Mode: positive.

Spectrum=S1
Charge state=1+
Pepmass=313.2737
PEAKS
55.055 ... 4 = C4H7+
57.034 ... 15 = C3H5O+
57.071 ... 48 = C4H9+
67.055 ... 4 = C5H7+
69.070 ... 15 = C5H9+
71.086 ... 36 = C5H11+
72.938 ... 2
76.040 ... 17
81.070 ... 18 = C6H9+
82.045 ... 2
83.086 ... 13 = C6H11+
85.101 ... 24 = C6H13+
95.086 ... 19 = C7H11+
96.089 ... 2
97.101 ... 9 = C7H13+
109.101 ... 10 = C8H13+
113.964 ... 3
118.004 ... 2
121.102 ... 5 = C9H13+
123.117 ... 4 = C9H15+
135.117 ... 4 = C10H15+
168.940 ... 2
217.982 ... 2
218.935 ... 2
313.274 ... 100 = C19H37O3+ (precursor)
Interpretation: Probably MG 16:0, C19H38O4, as [M+H-H2O]+. (p = 0.82). Observed at 391 s.

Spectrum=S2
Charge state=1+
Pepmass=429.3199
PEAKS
55.063 ... 3
58.907 ... 3
97.115 ... 4
115.037 ... 30 = C3H8NaO3+
121.101 ... 4 = C9H13+
135.117 ... 4 = C10H15+
141.952 ... 4
149.096 ... 31 = C10H13O+
179.832 ... 4
343.009 ... 4
429.321 ... 100 = C22H46NaO6+ (precursor)
Interpretation: Ion C22H46NaO6+, likely [M+Na]+ of C22H46O6; structure open. This scan alone may not settle the call. (p = 0.87). Observed at 406 s.

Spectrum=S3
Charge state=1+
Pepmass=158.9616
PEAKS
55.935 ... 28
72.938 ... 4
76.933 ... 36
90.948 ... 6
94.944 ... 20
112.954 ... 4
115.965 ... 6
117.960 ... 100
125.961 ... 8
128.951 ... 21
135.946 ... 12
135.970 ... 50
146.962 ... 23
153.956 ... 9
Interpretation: Likely inorganic or metal-containing ion. (p = 0.80). Observed at 408 s.

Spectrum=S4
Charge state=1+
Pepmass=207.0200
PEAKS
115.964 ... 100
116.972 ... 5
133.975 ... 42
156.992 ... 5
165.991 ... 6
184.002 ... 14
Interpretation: Likely inorganic or metal-containing ion. This scan alone may not settle the call. (p = 0.78). Observed at 399 s.

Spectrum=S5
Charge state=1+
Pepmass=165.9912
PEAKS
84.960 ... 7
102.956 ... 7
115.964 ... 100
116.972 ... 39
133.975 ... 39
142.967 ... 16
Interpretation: Likely inorganic or metal-containing ion. (p = 0.80). Observed at 400 s.

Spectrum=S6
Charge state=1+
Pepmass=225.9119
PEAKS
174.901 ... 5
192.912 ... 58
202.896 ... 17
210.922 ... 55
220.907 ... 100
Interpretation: Likely inorganic or metal-containing ion. (p = 0.80). Observed at 387 s.

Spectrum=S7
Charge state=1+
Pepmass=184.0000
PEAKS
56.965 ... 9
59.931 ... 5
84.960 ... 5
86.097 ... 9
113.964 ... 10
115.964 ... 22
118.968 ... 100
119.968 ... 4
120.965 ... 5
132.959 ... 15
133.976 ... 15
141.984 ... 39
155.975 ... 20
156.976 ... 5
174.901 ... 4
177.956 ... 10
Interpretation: Likely inorganic or metal-containing ion. (p = 0.80). Observed at 400 s.

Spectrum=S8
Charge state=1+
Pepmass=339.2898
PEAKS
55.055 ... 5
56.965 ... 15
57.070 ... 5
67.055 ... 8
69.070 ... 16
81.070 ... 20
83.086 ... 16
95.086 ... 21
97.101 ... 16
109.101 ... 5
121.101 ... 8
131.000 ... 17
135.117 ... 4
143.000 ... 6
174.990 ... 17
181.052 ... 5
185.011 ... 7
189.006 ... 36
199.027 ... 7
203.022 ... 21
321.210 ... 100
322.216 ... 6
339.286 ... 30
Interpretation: Ion formula probably C21H39O3+. This spectrum alone may not be enough to confirm it. Observed at 412 s.

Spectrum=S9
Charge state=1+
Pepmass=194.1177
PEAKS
58.066 ... 16 = C3H8N+
107.049 ... 2 = C7H7O+
111.969 ... 2
135.044 ... 56 = C8H7O2+
148.977 ... 8
194.118 ... 100 = C11H16NO2+ (precursor)
Interpretation: [M]+ of C11H16NO2; best candidate, uncertain: (4-carboxyphenyl)methyl-trimethylazanium, C[N+](C)(C)Cc1ccc(C(=O)O)cc1. (p = 0.57). Observed at 411 s.
Ranked candidates for C11H16NO2 [M]+: (4-carboxyphenyl)methyl-trimethylazanium, C[N+](C)(C)Cc1ccc(C(=O)O)cc1 (0.57); (3-carboxyphenyl)methyl-trimethylazanium, C[N+](C)(C)Cc1cccc(C(=O)O)c1 (0.06); other (0.37)

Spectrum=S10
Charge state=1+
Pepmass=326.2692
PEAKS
57.071 ... 6 = C4H9+
65.035 ... 5
66.951 ... 5
69.070 ... 11 = C5H9+
76.040 ... 100 = C2H6NO2+
81.070 ... 21 = C6H9+
83.086 ... 11 = C6H11+
93.070 ... 7 = C7H9+
97.101 ... 12 = C7H13+
109.102 ... 8 = C8H13+
121.101 ... 14 = C9H13+
135.117 ... 13 = C10H15+
212.857 ... 7
233.900 ... 9
251.237 ... 6 = C17H31O+
261.897 ... 23
326.270 ... 28 = C19H36NO3+ (precursor)
Interpretation: Probably FA 17:1 amide of glycine, C19H35NO3, as [M+H]+. (p = 0.72). Observed at 403 s.

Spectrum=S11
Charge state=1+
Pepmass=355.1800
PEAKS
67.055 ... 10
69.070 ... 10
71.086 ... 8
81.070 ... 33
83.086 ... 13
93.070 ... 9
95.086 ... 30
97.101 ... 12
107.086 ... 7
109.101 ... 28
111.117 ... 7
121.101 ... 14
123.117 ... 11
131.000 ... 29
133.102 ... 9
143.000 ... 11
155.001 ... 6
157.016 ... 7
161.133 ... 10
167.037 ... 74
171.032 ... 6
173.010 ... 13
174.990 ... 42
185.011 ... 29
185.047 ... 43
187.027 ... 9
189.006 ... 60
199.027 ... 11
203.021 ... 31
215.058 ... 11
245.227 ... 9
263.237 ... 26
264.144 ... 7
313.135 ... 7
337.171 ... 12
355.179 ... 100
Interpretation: Mass differences fit H2O to 337.171. Small ions: 161.133 C12H17+, 133.102 C10H13+, 123.117 C9H15+, 121.101 C9H13+, 111.117 C8H15+, 109.101 C8H13+, 107.086 C8H11+, 97.101 C7H13+, 95.086 C7H11+, 93.070 C7H9+, 83.086 C6H11+, 81.070 C6H9+, 71.086 C5H11+, 69.070 C5H9+, 67.055 C5H7+. Formula: undetermined. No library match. Observed at 388 s.

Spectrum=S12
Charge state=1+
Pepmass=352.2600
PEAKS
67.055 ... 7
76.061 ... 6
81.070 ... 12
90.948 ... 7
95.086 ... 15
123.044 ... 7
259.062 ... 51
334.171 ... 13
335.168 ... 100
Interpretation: Small ions: 123.044 C7H7O2+, 95.086 C7H11+, 81.070 C6H9+, 67.055 C5H7+. Formula: undetermined. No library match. Observed at 389 s.

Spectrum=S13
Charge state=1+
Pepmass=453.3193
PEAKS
115.037 ... 34 = C3H8NaO3+
361.272 ... 4 = C21H38NaO3+
453.320 ... 100 = C24H46NaO6+ (precursor)
Interpretation: Ion formula probably C24H46NaO6+. (p = 0.55). Observed at 390 s.
Ranked candidates for C24H46O6 [M+Na]+: Sorbitan stearate, CCCCCCCCCCCCCCCCCC(=O)OCC(O)C1OCC(O)C1O (0.10); other (0.90)

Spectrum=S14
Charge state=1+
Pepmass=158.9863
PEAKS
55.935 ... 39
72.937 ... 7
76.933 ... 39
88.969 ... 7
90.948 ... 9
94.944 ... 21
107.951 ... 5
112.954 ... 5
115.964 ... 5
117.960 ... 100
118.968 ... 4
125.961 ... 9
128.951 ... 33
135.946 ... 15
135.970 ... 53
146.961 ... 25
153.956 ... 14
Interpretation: Likely inorganic or metal-containing ion. (p = 0.80). Observed at 392 s.

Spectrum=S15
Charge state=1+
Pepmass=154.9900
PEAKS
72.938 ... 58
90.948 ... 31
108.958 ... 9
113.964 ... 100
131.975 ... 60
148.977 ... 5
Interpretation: Likely inorganic or metal-containing ion. (p = 0.80). Observed at 394 s.

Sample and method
Organism or sample type: Mus musculus
Acquired on: Q Exactive
Study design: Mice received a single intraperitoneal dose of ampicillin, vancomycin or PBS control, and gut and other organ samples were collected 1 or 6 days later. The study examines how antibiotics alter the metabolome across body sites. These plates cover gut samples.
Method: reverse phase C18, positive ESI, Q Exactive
Extract: methanol-water (1:1)
Title: ABX 3D Mouse Plates 1-16
